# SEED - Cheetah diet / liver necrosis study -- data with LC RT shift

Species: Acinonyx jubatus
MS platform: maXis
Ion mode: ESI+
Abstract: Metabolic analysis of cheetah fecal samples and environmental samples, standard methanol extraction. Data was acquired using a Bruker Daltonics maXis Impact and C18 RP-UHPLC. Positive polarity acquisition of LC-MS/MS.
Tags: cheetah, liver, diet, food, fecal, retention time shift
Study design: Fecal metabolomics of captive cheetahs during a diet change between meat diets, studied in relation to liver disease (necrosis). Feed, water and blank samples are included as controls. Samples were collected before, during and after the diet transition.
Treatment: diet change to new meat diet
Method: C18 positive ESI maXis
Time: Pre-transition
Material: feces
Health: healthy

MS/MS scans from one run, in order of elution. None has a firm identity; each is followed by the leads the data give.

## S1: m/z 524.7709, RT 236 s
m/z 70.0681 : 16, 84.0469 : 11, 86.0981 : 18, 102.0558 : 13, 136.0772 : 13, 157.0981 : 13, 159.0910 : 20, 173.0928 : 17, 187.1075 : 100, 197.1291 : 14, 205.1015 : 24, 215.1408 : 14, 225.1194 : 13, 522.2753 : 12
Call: By mass alone: 173.0928 C7H13N2O3+, 157.0981 C7H13N2O2+, 102.0558 C4H8NO2+.

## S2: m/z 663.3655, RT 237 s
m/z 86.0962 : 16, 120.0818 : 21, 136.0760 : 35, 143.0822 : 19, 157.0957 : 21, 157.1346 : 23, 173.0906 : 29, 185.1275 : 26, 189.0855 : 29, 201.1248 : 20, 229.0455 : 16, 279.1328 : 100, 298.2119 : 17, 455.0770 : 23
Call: By mass alone: 157.1346 C8H17N2O+, 143.0822 C6H11N2O2+, 136.0760 C8H10NO+, 120.0818 C8H10N+, 86.0962 C5H12N+. Often a marker: 136.0760 (tyrosine immonium), 120.0818 (phenylalanine immonium), 86.0962 (leucine or isoleucine immonium); isomers are possible.

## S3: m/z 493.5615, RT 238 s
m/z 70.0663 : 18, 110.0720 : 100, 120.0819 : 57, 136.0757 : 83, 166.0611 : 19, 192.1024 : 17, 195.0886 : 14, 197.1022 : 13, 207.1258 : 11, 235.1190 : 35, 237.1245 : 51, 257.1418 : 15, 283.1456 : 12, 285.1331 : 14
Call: By mass alone: 120.0819 C8H10N+. Often a marker: 120.0819 (phenylalanine immonium); isomers are possible.

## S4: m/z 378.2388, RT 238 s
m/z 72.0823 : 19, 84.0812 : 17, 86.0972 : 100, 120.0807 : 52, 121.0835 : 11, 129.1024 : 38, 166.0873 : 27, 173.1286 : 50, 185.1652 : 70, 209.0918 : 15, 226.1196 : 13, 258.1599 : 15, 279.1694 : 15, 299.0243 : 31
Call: Tentatively Val-Leu-Phe, CC(C)CC(NC(=O)C(N)C(C)C)C(=O)NC(Cc1ccccc1)C(=O)O or a related isomer (C20H31N3O4, [M+H]+). Estimated probability 0.51.
Peak assignments: 258.1599: C15H20N3O+; 226.1196: C10H16N3O3+; 209.0918: C10H13N2O3+; 185.1652: C10H21N2O+; 173.1286: C8H17N2O2+; 166.0873: C9H12NO2+; 129.1024: C6H13N2O+; 120.0807: C8H10N+; 86.0972: C5H12N+; 84.0812: C5H10N+

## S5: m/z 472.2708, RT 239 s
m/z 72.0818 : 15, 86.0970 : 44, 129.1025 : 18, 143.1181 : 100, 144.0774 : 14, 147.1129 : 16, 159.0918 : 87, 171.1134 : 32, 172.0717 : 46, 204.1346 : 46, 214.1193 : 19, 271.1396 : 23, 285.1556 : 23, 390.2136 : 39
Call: By mass alone: 172.0717 C6H10N3O3+, 171.1134 C8H15N2O2+, 159.0918 C10H11N2+, 147.1129 C6H15N2O2+, 144.0774 C5H10N3O2+, 86.0970 C5H12N+, 72.0818 C4H10N+. Often a marker: 159.0918 (tryptophan immonium), 86.0970 (leucine or isoleucine immonium); isomers are possible.

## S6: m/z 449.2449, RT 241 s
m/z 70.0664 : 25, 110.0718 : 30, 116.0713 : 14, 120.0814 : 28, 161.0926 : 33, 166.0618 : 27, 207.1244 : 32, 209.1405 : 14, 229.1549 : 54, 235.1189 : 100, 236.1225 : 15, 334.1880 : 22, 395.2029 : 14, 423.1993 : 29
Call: Probably not a sample metabolite as such: magnesium adduct ion, MgC17H37N4O8+. Estimated probability 0.81.

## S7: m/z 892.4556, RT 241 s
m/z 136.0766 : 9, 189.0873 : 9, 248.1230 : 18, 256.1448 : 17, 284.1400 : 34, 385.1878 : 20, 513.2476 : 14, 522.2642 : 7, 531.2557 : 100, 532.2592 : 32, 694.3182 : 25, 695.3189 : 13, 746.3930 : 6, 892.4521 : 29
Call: [M+H]+ of C44H61N9O11; probably CC(C)C(N)C(=O)NC(C(=O)NC(Cc1ccc(O)cc1)C(=O)N1CCCC1C(=O)NC(Cc1c[nH]c2ccccc12)C(=O)NC(C(=O)NC(CCC(N)=O)C(=O)O)C(C)O)C(C)C or a near isomer. Estimated probability 0.76.
Ranked candidates for C44H61N9O11 [M+H]+: CC(C)C(N)C(=O)NC(C(=O)NC(Cc1ccc(O)cc1)C(=O)N1CCCC1C(=O)NC(Cc1c[nH]c2ccccc12)C(=O)NC(C(=O)NC(CCC(N)=O)C(=O)O)C(C)O)C(C)C, p=76%; other, p=24%
Peak assignments: 892.4521: C44H62N9O11+ precursor; 694.3182: C29H44N9O11+; 284.1400: C16H18N3O2+; 256.1448: C15H18N3O+; 189.0873: C7H13N2O4+; 136.0766: C8H10NO+

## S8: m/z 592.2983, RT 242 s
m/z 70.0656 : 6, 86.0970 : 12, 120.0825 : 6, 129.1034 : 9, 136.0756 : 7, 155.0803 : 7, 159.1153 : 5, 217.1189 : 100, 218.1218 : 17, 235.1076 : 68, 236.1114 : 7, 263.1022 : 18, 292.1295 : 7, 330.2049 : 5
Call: Ion C28H42N5O9+, likely [M+H]+ of C28H41N5O9; structure open. Estimated probability 0.80.
Ranked candidates for C28H41N5O9 [M+H]+: CC(C)CC(NC(=O)C(Cc1ccccc1)NC(=O)C(N)CC(=O)O)C(=O)N1CCCC1C(=O)NC(C(=O)O)C(C)O (in silico), p=7%; CCC(C)C(NC(=O)C(Cc1ccccc1)NC(=O)C(N)CC(=O)O)C(=O)N1CCCC1C(=O)NC(C(=O)O)C(C)O (in silico), p=6%; other, p=87%
Peak assignments: 292.1295: C14H18N3O4+; 263.1022: C11H13N5O3+•; 235.1076: C12H15N2O3+; 217.1189: C9H17N2O4+; 136.0756: C8H10NO+; 129.1034: C6H13N2O+; 86.0970: C5H12N+; 70.0656: C4H8N+

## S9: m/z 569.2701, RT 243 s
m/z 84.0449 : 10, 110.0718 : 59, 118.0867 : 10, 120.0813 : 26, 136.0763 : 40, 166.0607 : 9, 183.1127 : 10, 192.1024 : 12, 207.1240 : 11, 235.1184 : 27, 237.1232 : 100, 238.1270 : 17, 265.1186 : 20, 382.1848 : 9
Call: By mass alone: 136.0763 C8H10NO+, 120.0813 C8H10N+, 118.0867 C5H12NO2+, 110.0718 C5H8N3+, 84.0449 C4H6NO+. Often a marker: 136.0763 (tyrosine immonium), 120.0813 (phenylalanine immonium), 110.0718 (histidine immonium); isomers are possible.

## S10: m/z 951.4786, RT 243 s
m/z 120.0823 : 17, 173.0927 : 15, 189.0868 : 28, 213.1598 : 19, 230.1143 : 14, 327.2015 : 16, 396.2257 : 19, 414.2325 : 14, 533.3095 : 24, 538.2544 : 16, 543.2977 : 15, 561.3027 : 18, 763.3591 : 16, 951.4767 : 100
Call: By mass alone: 173.0927 C7H13N2O3+.

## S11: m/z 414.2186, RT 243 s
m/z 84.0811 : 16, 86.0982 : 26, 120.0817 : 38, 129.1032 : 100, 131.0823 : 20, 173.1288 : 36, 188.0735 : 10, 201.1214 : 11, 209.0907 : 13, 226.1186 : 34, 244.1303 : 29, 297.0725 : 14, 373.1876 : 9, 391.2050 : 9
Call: By mass alone: 131.0823 C5H11N2O2+, 129.1032 C6H13N2O+, 120.0817 C8H10N+, 84.0811 C5H10N+. Often a marker: 120.0817 (phenylalanine immonium), 84.0811 (lysine or pipecolate immonium); isomers are possible.

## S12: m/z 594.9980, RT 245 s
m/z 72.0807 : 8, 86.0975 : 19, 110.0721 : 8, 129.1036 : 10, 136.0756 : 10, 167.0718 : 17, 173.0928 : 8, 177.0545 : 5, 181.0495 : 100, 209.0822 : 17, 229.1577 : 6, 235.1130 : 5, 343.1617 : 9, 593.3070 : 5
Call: By mass alone: 173.0928 C7H13N2O3+, 86.0975 C5H12N+, 72.0807 C4H10N+. Often a marker: 86.0975 (leucine or isoleucine immonium); isomers are possible.

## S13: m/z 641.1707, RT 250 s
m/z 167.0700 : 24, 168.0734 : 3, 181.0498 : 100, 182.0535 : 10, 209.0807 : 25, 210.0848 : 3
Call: Tentative composition C28H33O17+. Another ion of the same compound would help confirm this. Estimated probability 0.73.
Peak assignments: 209.0807: C11H13O4+; 181.0498: C9H9O4+; 167.0700: C9H11O3+

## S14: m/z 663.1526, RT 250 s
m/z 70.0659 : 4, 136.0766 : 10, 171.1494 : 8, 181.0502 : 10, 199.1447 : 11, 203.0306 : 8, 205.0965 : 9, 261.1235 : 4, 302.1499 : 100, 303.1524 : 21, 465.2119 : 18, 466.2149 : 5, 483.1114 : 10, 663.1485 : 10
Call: Ion C28H32NaO17+, likely [M+Na]+ of C28H32O17; structure open. A better scan would help confirm this. Estimated probability 0.90.
Peak assignments: 663.1485: C28H32NaO17+ precursor; 483.1114: C19H24NaO13+; 302.1499: C16H23NaO4+•; 181.0502: C9H9O4+

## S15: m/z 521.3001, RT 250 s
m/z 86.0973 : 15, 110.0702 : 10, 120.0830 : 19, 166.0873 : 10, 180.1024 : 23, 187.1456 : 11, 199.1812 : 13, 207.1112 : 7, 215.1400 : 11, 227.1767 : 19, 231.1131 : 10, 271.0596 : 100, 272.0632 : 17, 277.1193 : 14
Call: By mass alone: 166.0873 C9H12NO2+, 86.0973 C5H12N+.

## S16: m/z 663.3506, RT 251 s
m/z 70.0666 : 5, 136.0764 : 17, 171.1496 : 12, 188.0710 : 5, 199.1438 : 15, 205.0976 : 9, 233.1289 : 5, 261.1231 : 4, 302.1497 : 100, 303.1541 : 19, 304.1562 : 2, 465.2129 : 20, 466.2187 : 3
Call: [M+H]+ of C35H46N6O7; probably Tynorphin, CC(C)C(N)C(=O)NC(C(=O)NC(Cc1ccc(O)cc1)C(=O)N1CCCC1C(=O)NC(Cc1c[nH]c2ccccc12)C(=O)O)C(C)C or a near isomer. Estimated probability 0.76.
Ranked candidates for C35H46N6O7 [M+H]+: Tynorphin, CC(C)C(N)C(=O)NC(C(=O)NC(Cc1ccc(O)cc1)C(=O)N1CCCC1C(=O)NC(Cc1c[nH]c2ccccc12)C(=O)O)C(C)C, p=76%; other, p=24%
Peak assignments: 233.1289: C13H17N2O2+; 205.0976: C11H13N2O2+; 188.0710: C11H10NO2+; 171.1496: C9H19N2O+; 136.0764: C8H10NO+

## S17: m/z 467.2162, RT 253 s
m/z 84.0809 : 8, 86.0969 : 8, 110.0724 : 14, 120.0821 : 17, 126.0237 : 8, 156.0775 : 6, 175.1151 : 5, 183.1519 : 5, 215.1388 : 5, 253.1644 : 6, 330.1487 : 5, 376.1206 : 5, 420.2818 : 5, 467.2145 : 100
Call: By mass alone: 86.0969 C5H12N+, 84.0809 C5H10N+. Often a marker: 86.0969 (leucine or isoleucine immonium), 84.0809 (lysine or pipecolate immonium); isomers are possible.

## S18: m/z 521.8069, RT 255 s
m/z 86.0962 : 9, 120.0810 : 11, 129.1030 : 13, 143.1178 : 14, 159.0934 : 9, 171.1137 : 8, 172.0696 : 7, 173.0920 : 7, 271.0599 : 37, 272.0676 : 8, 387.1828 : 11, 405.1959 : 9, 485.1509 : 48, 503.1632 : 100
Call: By mass alone: 173.0920 C7H13N2O3+, 171.1137 C8H15N2O2+, 129.1030 C6H13N2O+, 120.0810 C8H10N+, 86.0962 C5H12N+.

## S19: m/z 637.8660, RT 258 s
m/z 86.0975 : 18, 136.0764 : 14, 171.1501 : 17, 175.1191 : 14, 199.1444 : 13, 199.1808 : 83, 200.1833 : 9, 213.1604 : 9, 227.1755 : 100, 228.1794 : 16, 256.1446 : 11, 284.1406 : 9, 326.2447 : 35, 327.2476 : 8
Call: By mass alone: 171.1501 C9H19N2O+, 136.0764 C8H10NO+, 86.0975 C5H12N+. Often a marker: 86.0975 (leucine or isoleucine immonium); isomers are possible.

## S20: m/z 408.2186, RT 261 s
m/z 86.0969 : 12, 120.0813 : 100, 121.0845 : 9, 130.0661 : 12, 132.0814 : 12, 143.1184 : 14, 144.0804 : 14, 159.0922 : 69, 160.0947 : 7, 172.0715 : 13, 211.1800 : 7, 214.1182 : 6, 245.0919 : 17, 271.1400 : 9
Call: By mass alone: 172.0715 C6H10N3O3+, 159.0922 C10H11N2+, 143.1184 C7H15N2O+, 132.0814 C9H10N+, 130.0661 C9H8N+, 120.0813 C8H10N+, 86.0969 C5H12N+. Often a marker: 159.0922 (tryptophan immonium), 120.0813 (phenylalanine immonium); isomers are possible.

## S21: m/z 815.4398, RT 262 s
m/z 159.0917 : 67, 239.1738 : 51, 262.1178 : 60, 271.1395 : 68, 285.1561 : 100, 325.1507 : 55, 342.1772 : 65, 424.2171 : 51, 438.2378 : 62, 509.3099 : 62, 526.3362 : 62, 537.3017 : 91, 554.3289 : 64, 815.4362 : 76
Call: By mass alone: 159.0917 C10H11N2+. Often a marker: 159.0917 (tryptophan immonium); isomers are possible.

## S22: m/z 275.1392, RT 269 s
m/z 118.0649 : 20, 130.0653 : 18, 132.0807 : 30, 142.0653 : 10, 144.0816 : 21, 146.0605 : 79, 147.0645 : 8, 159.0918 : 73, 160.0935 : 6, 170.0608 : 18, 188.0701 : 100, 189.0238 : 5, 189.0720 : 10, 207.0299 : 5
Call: Ion C15H19N2O3+, likely [M+H]+ of C15H18N2O3; structure open. Estimated probability 1.00.
Ranked candidates for C15H18N2O3 [M+H]+: C4:0 N-Acyl Tryptophan, CCCC(=O)NC(Cc1c[nH]c2ccccc12)C(=O)O (in silico), p=7%; 3-(1H-indol-3-yl)-2-(2-methylpropanamido)propanoic acid, CC(C)C(=O)NC(Cc1c[nH]c2ccccc12)C(=O)O, p=5%; other, p=88%
Peak assignments: 170.0608: C11H8NO+; 159.0918: C10H11N2+; 146.0605: C9H8NO+; 144.0816: C10H10N+; 142.0653: C10H8N+; 132.0807: C9H10N+; 130.0653: C9H8N+; 118.0649: C8H8N+

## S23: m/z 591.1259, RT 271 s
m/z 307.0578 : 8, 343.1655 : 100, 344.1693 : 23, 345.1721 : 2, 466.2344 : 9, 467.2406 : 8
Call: Composition C32H24NaO10+; not identified further. A better scan would help confirm this. Much of the strong signal is not assigned to this ion.

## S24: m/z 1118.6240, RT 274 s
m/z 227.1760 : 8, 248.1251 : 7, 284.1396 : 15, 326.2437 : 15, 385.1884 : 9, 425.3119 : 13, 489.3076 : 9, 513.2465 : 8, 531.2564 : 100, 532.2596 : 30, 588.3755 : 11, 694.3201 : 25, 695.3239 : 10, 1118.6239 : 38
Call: Tentative composition C56H84N11O13+. Much of the strong signal is not assigned to this ion.

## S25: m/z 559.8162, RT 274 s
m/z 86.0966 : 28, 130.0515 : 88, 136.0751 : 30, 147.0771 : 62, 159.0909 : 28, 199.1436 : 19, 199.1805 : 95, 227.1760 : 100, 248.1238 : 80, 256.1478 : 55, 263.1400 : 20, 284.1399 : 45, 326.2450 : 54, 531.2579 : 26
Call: By mass alone: 147.0771 C5H11N2O3+, 86.0966 C5H12N+. Often a marker: 86.0966 (leucine or isoleucine immonium); isomers are possible.

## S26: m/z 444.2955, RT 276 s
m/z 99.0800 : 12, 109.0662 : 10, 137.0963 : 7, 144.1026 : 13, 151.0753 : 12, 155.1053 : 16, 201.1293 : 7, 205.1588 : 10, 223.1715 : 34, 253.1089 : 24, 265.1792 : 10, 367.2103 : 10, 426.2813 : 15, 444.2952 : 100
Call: Tentative composition C23H42NO7+. A better scan would help confirm this.

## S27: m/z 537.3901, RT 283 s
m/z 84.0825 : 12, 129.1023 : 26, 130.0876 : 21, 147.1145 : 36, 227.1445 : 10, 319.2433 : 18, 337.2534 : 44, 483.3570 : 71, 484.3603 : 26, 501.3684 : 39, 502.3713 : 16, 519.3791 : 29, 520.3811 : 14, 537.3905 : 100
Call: Ion C30H53N2O6+, likely [M+H]+ of C30H52N2O6; structure open. Class: Steroids and steroid derivatives. A better scan would help confirm this. Estimated probability 0.91.
Ranked candidates for C30H52N2O6 [M+H]+: Lys-CA, CC(CCC(=O)NC(CCCCN)C(=O)O)C1CCC2C3C(O)CC4CC(O)CCC4(C)C3CC(O)C12C, p=26%; other, p=74%
Peak assignments: 537.3905: C30H53N2O6+ precursor; 519.3791: C30H51N2O5+ loss of H2O; 501.3684: C30H49N2O4+ loss of 2 H2O; 483.3570: C27H49NO6+•; 227.1445: C16H19O+; 130.0876: C6H12NO2+; 129.1023: C6H13N2O+

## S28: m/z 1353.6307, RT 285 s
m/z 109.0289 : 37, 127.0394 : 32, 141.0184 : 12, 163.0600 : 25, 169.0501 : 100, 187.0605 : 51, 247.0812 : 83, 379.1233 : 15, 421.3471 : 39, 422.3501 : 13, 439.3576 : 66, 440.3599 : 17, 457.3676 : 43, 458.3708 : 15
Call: Tentative composition C63H101O31+. Class: Organooxygen compounds. Estimated probability 0.89.
Peak assignments: 457.3676: C30H49O3+; 439.3576: C30H47O2+; 421.3471: C30H45O+; 379.1233: C15H23O11+; 247.0812: C10H15O7+; 187.0605: C8H11O5+; 169.0501: C8H9O4+; 163.0600: C6H11O5+; 141.0184: C6H5O4+; 127.0394: C6H7O3+; 109.0289: C6H5O2+

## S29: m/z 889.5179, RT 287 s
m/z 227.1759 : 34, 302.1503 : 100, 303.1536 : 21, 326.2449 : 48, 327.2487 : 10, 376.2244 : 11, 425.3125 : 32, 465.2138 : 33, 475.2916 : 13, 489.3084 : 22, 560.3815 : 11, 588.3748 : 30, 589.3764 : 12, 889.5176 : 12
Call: Tentatively CC(C)CC(N)C(=O)NC(CC(C)C)C(=O)NC(C(=O)NC(C(=O)NC(Cc1ccc(O)cc1)C(=O)N1CCCC1C(=O)NC(Cc1c[nH]c2ccccc12)C(=O)O)C(C)C)C(C)C or a related isomer (C47H68N8O9, [M+H]+). Class: Polypeptides. Estimated probability 0.67.
Ranked candidates for C47H68N8O9 [M+H]+: CC(C)CC(N)C(=O)NC(CC(C)C)C(=O)NC(C(=O)NC(C(=O)NC(Cc1ccc(O)cc1)C(=O)N1CCCC1C(=O)NC(Cc1c[nH]c2ccccc12)C(=O)O)C(C)C)C(C)C, p=67%; other, p=33%
Peak assignments: 889.5176: C47H69N8O9+ precursor; 326.2449: C17H32N3O3+; 302.1503: C16H20N3O3+; 227.1759: C12H23N2O2+
